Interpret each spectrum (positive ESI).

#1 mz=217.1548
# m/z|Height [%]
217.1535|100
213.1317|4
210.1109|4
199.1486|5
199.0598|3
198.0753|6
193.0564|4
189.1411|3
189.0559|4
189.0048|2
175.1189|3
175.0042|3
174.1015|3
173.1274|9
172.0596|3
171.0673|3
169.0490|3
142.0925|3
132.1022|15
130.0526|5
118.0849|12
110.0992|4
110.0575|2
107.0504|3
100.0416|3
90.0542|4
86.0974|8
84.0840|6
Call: Best ion formula, uncertain: C10H21N2O3+. It comes off at 0.7 min.

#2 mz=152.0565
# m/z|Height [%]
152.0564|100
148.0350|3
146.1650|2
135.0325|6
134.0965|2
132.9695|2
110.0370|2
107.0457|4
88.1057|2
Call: Best ion formula, uncertain: C5H6N5O+. It comes off at 0.6 min.

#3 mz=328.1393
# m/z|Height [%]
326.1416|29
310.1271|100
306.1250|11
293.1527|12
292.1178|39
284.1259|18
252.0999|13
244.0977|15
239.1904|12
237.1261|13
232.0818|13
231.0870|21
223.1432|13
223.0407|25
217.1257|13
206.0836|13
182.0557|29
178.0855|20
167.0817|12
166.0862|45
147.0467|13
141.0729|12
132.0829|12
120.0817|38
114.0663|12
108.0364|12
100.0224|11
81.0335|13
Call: Best ion formula, uncertain: C15H22NO7+. It comes off at 0.8 min.
Assigned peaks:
  81.0335 C5H5O+
  120.0817 C8H10N+
  166.0862 C9H12NO2+
  178.0855 C10H12NO2+
  231.0870 C10H15O6+ (loss of C5H7NO)
  232.0818 C9H14NO6+ (loss of C6H8O)
  244.0977 C14H14NO3+ (loss of CH8O4)
  252.0999 C13H16O5+•
  284.1259 C14H20O6+•
  292.1178 C15H18NO5+ (loss of 2 H2O)
  310.1271 C15H20NO6+ (loss of H2O)

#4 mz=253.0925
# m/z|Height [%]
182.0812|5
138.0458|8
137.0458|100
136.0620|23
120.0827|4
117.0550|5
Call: [M+H]+ of C10H12N4O4; a weak lead is Deoxyinosine, O=c1[nH]cnc2c1ncn2C1CC(O)C(CO)O1 or something close to it. A better scan would help confirm this. It comes off at 0.7 min.
Assigned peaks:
  117.0550 C5H9O3+
  137.0458 C5H5N4O+
  182.0812 C9H12NO3+ (loss of CHN3O)
Possible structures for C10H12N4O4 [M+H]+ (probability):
  Deoxyinosine, O=c1[nH]cnc2c1ncn2C1CC(O)C(CO)O1, p=0.13
  something else, p=0.87

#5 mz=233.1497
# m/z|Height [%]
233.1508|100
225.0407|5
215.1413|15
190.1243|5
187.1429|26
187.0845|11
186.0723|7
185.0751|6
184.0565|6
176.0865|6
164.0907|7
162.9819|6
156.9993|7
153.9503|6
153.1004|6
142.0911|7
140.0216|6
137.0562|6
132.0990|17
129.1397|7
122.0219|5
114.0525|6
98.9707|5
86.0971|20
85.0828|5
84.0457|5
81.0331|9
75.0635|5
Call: Best ion formula, uncertain: C10H21N2O4+. It comes off at 0.8 min.

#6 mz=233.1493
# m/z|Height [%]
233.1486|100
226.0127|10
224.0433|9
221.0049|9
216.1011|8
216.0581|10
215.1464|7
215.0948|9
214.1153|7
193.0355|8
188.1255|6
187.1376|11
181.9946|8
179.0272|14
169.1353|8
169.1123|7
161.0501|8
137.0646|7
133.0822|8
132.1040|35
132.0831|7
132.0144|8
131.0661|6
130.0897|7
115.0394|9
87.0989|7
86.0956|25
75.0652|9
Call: Ion formula C10H21N2O4+; adduct and structure open. A better scan would help confirm this. It comes off at 0.7 min.

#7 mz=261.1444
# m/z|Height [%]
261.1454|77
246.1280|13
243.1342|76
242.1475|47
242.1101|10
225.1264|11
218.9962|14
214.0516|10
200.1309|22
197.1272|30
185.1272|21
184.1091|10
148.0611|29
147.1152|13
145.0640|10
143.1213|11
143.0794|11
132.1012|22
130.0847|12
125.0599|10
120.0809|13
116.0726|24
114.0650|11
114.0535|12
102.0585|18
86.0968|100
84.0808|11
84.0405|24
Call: Ion formula C11H21N2O5+; adduct and structure open. It comes off at 0.6 min.

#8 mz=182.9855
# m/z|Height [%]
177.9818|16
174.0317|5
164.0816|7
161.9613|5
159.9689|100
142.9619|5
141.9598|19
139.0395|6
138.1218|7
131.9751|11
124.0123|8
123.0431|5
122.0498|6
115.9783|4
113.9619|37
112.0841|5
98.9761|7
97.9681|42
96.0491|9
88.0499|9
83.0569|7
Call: Reads as inorganic or metal-containing ion. It comes off at 0.8 min.

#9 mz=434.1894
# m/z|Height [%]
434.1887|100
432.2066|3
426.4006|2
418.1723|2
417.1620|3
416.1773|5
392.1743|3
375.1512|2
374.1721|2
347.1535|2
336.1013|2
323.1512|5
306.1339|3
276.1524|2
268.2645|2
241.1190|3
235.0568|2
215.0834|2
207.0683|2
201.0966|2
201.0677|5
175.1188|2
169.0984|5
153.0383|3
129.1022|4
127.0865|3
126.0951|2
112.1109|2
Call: Ion C17H32N5O4S2+, likely [M+H]+ of C17H31N5O4S2; structure open. A better scan would help confirm this. It comes off at 0.7 min.
Assigned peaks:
  127.0865 C6H11N2O+
  129.1022 C6H13N2O+
  175.1188 C6H15N4O2+
  201.0677 C6H11N5OS+•
  207.0683 C8H15O4S+
  215.0834 C7H13N5OS+•
  241.1190 C11H17N2O4+
  276.1524 C15H22N3S+
  347.1535 C17H23N4O2S+ (loss of H9NO2S)
  375.1512 C15H27N4O3S2+ (loss of C2H5NO)
  416.1773 C17H30N5O3S2+ (loss of H2O)
  417.1620 C17H29N4O4S2+ (loss of NH3)
  418.1723 C17H30N4O4S2+•
  434.1887 C17H32N5O4S2+ precursor

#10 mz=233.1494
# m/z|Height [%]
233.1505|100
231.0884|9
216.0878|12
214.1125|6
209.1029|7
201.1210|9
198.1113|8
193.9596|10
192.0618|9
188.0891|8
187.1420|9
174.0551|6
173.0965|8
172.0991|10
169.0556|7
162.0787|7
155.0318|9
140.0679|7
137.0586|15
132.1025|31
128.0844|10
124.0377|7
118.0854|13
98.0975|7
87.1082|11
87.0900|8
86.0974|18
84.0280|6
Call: Best ion formula, uncertain: C10H21N2O4+. It comes off at 0.7 min.

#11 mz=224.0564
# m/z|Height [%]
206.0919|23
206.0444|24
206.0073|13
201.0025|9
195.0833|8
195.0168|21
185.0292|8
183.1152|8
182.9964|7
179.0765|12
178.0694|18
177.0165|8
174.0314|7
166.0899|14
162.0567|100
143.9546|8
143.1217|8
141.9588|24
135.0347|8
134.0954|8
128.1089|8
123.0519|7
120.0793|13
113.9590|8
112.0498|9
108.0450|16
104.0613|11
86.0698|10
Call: Fragments with one fitting formula: 112.0498 C4H6N3O+, 108.0450 C6H6NO+. It comes off at 0.8 min.

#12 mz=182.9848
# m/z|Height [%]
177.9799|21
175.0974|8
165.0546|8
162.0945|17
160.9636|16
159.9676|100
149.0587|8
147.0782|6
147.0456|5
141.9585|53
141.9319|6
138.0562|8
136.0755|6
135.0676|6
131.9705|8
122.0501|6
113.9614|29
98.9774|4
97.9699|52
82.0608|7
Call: Reads as inorganic or metal-containing ion. It comes off at 0.8 min.

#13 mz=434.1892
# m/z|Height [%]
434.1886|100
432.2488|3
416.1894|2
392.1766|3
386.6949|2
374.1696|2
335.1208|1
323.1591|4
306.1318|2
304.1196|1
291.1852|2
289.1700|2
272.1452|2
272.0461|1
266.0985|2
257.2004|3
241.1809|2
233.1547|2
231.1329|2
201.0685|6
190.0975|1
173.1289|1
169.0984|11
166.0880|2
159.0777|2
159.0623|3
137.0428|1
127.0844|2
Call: Best ion formula, uncertain: C17H32N5O4S2+. A better scan would help confirm this. It comes off at 0.7 min.
Assigned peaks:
  173.1289 C8H17N2O2+
  190.0975 C10H12N3O+
  201.0685 C8H13N2O2S+
  241.1809 C14H25O3+
  266.0985 C9H20N3O2S2+
  272.0461 C8H10N5O4S+
  289.1700 C12H25N4O2S+
  291.1852 C12H27N4O2S+
  304.1196 C11H20N4O4S+•
  335.1208 C12H23N4O3S2+ (loss of C5H9NO)
  392.1766 C15H30N5O3S2+ (loss of C2H2O)
  434.1886 C17H32N5O4S2+ precursor

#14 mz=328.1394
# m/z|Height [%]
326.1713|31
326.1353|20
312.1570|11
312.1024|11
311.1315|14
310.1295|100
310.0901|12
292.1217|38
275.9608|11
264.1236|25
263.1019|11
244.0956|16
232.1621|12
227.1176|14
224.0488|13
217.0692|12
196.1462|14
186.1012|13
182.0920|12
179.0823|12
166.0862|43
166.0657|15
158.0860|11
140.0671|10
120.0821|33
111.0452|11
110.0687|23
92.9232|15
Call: Ion formula C15H22NO7+; adduct and structure open. A better scan would help confirm this. It comes off at 0.8 min.

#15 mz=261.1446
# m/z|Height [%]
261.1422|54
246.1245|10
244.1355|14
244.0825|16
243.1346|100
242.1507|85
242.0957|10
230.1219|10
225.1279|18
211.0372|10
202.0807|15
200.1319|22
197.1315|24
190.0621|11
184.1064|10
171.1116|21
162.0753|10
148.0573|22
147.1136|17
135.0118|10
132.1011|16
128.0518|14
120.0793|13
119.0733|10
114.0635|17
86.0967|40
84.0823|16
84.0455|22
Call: Losses from the precursor: H2O to 243.1346, C5H7NO3 to 132.1011. Fragments with one fitting formula: 86.0967 C5H12N+. Commonly read as 86.0967 (leucine or isoleucine immonium), though other structures fit. It comes off at 0.6 min.

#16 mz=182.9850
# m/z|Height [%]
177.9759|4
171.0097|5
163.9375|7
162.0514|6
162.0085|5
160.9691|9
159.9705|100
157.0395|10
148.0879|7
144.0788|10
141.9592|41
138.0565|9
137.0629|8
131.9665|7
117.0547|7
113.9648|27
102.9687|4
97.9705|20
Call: Reads as inorganic or metal-containing ion. It comes off at 0.8 min.

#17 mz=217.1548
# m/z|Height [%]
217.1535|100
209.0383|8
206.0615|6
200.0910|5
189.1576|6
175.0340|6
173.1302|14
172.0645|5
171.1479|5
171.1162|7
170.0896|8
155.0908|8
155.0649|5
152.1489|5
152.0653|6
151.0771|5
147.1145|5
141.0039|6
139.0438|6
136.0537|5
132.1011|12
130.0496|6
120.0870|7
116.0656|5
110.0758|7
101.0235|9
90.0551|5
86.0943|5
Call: Best ion formula, uncertain: C10H21N2O3+. A better scan would help confirm this. It comes off at 0.6 min.

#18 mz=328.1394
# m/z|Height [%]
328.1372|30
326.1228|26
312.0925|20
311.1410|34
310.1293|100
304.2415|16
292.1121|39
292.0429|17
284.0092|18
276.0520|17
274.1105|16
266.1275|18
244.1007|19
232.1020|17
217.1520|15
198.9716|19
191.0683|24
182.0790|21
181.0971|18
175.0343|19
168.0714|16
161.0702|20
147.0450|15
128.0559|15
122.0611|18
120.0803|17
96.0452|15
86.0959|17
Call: Ion formula C15H22NO7+; adduct and structure open. A better scan would help confirm this. Much of the strong signal is not assigned to this ion. It comes off at 0.8 min.

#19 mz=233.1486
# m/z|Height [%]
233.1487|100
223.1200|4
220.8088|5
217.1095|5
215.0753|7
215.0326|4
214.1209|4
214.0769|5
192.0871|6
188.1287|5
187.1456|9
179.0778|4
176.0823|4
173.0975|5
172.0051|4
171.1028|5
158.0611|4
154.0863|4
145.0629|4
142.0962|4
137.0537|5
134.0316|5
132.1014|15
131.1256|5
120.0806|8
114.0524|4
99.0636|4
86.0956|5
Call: Best ion formula, uncertain: C10H21N2O4+. A better scan would help confirm this. It comes off at 0.7 min.

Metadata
Mass spectrometer: maXis
Run type: pooled QC
Title: CalTech murine model autism study
